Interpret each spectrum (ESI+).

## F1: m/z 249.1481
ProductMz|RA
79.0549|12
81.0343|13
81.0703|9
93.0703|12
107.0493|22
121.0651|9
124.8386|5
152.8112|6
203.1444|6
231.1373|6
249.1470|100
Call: Mass differences fit H2O to 231.1373. Small ions: 121.0651 C8H9O+, 107.0493 C7H7O+, 93.0703 C7H9+, 81.0703 C6H9+, 79.0549 C6H7+. RT = 2.1 min

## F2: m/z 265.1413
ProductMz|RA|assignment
107.0495|7|C7H7O+ (C6H15NaO3 lost)
111.0444|7|C6H7O2+ (C7H15NaO2 lost)
167.0709|4|C9H11O3+ (C4H11NaO lost)
177.0887|100|C9H14NaO2+ (C4H8O2 lost)
187.1125|6|C13H15O+ (H7NaO3 lost)
191.0702|29|
205.1215|7|
209.0809|15|
229.1220|10|
247.1329|23|
265.1423|97|C13H22NaO4+ (precursor)
Call: Best ion formula, uncertain: C13H22NaO4+. A better scan would help confirm this. RT = 2.2 min

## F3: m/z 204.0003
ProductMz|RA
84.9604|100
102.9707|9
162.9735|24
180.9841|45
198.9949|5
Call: Likely inorganic or metal-containing ion. RT = 2.1 min

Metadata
Source: Baliospermum solanifolium
Acquired on: Q Exactive
Study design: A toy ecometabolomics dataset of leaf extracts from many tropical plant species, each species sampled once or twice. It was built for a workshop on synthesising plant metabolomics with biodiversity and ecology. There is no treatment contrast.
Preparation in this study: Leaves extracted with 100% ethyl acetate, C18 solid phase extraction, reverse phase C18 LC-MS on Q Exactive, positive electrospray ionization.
Extract: ethyl acetate (100%)
Material: leaves
Method: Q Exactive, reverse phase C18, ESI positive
Title: sdiv ecometabolomics toydataset
Accession: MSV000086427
